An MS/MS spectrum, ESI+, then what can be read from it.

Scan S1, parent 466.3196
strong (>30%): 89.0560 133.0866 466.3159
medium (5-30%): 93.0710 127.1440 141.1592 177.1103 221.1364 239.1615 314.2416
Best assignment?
Ion formula probably C26H44NO6+. This spectrum alone may not be enough to confirm it. RT 8.4 min.

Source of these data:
Organism: Homo sapiens
Acquired on: maXis
Study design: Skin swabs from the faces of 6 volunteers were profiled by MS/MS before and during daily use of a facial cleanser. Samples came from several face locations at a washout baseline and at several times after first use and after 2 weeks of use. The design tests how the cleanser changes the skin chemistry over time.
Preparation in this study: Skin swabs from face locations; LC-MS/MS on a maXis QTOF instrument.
Material: facial skin swab
Treatment: Colgate facial cleanser
Time: day 1, 0 hours after first use
Project: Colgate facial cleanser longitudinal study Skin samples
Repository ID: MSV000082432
